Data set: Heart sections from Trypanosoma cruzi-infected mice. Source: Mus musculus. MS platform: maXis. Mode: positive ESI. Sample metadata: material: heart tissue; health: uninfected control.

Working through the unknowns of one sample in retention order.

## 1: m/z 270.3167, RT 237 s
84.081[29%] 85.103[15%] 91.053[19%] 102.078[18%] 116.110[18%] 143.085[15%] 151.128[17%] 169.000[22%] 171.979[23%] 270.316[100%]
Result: Ion formula probably C18H40N+. This scan alone may not settle the call.

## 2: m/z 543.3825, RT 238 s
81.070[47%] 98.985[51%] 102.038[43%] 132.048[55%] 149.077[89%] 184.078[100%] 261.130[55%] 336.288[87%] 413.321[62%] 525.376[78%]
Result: Losses from the precursor: H2O to 525.376. Ion C29H55N2O5S+, likely [M+H]+ of C29H54N2O5S; structure open.

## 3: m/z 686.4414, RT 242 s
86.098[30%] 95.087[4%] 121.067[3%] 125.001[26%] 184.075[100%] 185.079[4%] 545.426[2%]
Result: Ion formula probably C36H65NO9P+. Class: Glycerophospholipids.

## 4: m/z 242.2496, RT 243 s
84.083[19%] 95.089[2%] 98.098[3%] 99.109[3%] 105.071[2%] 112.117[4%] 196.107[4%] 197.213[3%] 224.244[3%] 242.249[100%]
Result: Ion C15H32NO+, likely [M+H]+ of C15H31NO; structure open. This scan alone may not settle the call.
Ranked candidates for C15H31NO [M+H]+: octapinol, CCCC(CCC)CC1CCN(CCO)CC1, p=0.07 | CCCCCCCCCCC=CCC(O)CN (in silico), p=0.04 | not listed, p=0.89

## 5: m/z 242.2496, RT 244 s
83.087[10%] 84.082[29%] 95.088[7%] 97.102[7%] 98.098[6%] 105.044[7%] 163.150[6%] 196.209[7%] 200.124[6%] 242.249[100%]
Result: Losses from the precursor: C2H6O to 196.209. Ion formula probably C15H32NO+. This scan alone may not settle the call.

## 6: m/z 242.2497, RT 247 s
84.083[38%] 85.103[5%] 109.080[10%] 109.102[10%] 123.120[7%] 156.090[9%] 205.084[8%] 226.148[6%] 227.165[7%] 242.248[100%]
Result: Ion formula probably C15H32NO+. This scan alone may not settle the call.

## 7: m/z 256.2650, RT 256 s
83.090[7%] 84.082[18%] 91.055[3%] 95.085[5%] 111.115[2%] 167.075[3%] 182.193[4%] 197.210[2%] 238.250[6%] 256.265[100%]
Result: Composition C16H34NO+; not identified further. This scan alone may not settle the call.

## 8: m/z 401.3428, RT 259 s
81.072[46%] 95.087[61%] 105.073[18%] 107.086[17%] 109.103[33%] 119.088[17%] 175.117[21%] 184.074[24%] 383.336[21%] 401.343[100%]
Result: Losses from the precursor: H2O to 383.336. Low-mass fragments fit 95.087 C7H11+. No confident formula. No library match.

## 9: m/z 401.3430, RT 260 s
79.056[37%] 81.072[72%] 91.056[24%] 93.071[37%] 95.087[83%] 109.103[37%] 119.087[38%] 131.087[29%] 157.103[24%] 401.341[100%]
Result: Peaks explained: 119.087 C9H11+, 95.087 C7H11+, 81.072 C6H9+. [M+H]+ of C27H44O2; probably 7-Oxocholesterol, CC(C)CCCC(C)C1CCC2C3C(=O)C=C4CC(O)CCC4(C)C3CCC12C or a near isomer.
Ranked candidates for C27H44O2 [M+H]+: 7-Oxocholesterol, CC(C)CCCC(C)C1CCC2C3C(=O)C=C4CC(O)CCC4(C)C3CCC12C, p=0.27 | CCCCCCCCC1CCC2C3C(=O)C=C4CC(O)CCC4(C)C3CCC12C, p=0.04 | alfacalcidol, C=C1C(=CC=C2CCCC3(C)C2CCC3C(C)CCCC(C)C)CC(O)CC1O, p=0.04 | not listed, p=0.65

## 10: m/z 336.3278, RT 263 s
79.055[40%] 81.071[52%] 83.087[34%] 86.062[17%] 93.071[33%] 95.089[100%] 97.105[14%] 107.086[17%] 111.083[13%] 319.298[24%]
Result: Ion formula probably C22H42NO+.

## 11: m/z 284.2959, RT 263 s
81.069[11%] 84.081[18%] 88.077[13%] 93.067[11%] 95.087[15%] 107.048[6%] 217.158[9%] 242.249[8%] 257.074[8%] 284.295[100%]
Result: Losses from the precursor: C3H6 to 242.249. Peaks explained: 95.087 C7H11+, 84.081 C5H10N+. Ion C18H38NO+, likely [M+H]+ of C18H37NO; structure open.

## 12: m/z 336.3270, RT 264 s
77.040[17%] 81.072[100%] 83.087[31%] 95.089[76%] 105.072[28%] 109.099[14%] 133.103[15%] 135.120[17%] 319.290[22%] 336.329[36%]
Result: Composition C22H42NO+; not identified further. This scan alone may not settle the call. Some main peaks are unassigned, so the spectrum may be mixed.

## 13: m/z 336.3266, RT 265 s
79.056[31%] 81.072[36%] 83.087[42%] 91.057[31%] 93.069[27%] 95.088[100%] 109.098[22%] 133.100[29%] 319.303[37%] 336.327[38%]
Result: Losses from the precursor: NH3 to 319.303. Composition C22H42NO+; not identified further. This scan alone may not settle the call. Some main peaks are unassigned, so the spectrum may be mixed.

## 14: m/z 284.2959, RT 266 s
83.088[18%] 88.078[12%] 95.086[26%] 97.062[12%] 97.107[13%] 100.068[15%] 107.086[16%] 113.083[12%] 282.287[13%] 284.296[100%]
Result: Ion C18H38NO+, likely [M+H]+ of C18H37NO; structure open.

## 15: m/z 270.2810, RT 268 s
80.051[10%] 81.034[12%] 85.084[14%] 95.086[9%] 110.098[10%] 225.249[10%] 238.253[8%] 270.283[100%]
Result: Losses from the precursor: CH4O to 238.253. Ion formula probably C17H36NO+. This scan alone may not settle the call.

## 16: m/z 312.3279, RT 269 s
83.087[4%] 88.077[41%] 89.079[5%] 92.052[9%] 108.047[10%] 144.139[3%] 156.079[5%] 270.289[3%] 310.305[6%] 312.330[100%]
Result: Ion C20H42NO+, likely [M+H]+ of C20H41NO; structure open. This scan alone may not settle the call.

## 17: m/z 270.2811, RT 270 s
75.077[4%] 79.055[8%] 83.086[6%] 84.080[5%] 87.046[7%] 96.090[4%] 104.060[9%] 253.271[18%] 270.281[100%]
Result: Ion formula probably C17H36NO+. This scan alone may not settle the call.

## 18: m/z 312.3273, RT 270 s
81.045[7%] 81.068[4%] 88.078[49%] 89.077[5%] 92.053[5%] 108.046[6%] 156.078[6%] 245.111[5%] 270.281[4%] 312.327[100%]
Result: Ion formula probably C20H42NO+. This scan alone may not settle the call.

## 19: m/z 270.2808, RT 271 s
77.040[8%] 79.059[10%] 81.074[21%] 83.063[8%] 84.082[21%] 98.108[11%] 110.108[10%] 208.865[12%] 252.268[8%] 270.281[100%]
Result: Ion formula probably C17H36NO+. This scan alone may not settle the call.

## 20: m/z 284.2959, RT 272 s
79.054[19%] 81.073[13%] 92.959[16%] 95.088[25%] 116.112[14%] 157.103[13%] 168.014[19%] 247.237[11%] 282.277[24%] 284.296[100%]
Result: Ion formula probably C18H38NO+.

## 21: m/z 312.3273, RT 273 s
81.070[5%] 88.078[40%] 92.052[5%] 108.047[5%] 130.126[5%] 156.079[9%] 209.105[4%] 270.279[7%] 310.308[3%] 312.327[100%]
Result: Losses from the precursor: C3H6 to 270.279. Ion formula probably C20H42NO+. This scan alone may not settle the call.

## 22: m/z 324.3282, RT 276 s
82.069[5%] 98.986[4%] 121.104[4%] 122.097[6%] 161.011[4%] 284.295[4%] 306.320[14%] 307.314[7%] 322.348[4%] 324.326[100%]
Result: Losses from the precursor: H2O to 306.320. Ion formula probably C21H42NO+. This scan alone may not settle the call.

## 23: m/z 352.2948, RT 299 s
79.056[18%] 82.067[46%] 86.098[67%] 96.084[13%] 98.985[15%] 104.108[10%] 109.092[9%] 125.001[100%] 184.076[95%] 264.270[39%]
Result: Low-mass fragments fit 104.108 C5H14NO+, 86.098 C5H12N+, 82.067 C5H8N+, 79.056 C6H7+. No confident formula. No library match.

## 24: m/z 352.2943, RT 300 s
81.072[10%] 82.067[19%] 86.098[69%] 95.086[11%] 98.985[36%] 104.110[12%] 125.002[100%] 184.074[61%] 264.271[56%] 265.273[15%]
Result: Low-mass fragments fit 95.086 C7H11+, 86.098 C5H12N+, 82.067 C5H8N+, 81.072 C6H9+. No confident formula. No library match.

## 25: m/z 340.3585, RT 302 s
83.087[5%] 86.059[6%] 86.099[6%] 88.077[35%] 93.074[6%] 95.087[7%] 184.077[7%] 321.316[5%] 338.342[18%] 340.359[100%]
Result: Ion C22H46NO+, likely [M+H]+ of C22H45NO; structure open. This scan alone may not settle the call.
Ranked candidates for C22H45NO [M+H]+: Docosanamide, CCCCCCCCCCCCCCCCCCCCCC(N)=O, p=0.32 | not listed, p=0.68

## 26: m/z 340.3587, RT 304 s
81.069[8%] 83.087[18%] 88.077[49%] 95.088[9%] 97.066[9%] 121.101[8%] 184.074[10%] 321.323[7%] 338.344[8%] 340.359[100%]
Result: Ion formula probably C22H46NO+. This scan alone may not settle the call.

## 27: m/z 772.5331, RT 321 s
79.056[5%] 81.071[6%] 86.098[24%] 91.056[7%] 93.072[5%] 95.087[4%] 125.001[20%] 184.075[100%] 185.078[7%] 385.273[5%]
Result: Low-mass fragments fit 86.098 C5H12N+, 81.071 C6H9+. No confident formula. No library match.

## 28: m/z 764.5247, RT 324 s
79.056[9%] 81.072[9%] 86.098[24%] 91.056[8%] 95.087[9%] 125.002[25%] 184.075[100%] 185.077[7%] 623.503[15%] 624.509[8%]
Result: Losses from the precursor: C2H8NO4P to 623.503. Fragment formulas: 95.087 C7H11+, 86.098 C5H12N+, 81.072 C6H9+, 79.056 C6H7+. Ion formula probably C43H75NO8P+. Class: Glycerophospholipids.

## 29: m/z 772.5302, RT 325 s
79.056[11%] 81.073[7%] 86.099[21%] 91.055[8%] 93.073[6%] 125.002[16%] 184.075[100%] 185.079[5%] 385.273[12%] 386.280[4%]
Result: Ion formula probably C45H75NO7P+. Another ion of the same compound would help confirm this.

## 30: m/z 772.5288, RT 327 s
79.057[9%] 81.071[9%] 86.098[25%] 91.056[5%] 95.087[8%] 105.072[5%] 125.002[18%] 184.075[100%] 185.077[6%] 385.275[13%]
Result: Ion formula probably C45H75NO7P+. Another ion of the same compound would help confirm this.

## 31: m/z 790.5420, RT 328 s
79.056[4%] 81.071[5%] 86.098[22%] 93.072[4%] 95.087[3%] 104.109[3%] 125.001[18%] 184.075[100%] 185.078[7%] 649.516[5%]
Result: Ion formula probably C45H77NO8P+. Class: Glycerophospholipids.

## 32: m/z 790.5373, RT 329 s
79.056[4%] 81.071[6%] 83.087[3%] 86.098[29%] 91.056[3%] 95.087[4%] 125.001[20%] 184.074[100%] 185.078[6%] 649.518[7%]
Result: Assigned ions: 95.087 C7H11+, 86.098 C5H12N+, 81.071 C6H9+. Ion formula probably C45H77NO8P+. Class: Glycerophospholipids.

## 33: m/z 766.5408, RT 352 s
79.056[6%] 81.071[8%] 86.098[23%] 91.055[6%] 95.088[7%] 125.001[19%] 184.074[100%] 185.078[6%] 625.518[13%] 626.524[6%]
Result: Losses from the precursor: C2H8NO4P to 625.518. Composition C43H77NO8P+; not identified further. Class: Glycerophospholipids. This scan alone may not settle the call.

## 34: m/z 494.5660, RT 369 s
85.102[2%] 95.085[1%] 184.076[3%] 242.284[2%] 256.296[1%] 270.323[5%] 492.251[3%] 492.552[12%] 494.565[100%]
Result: Assigned ions: 242.284 C16H36N+, 85.102 C6H13+. Ion formula probably C34H72N+.
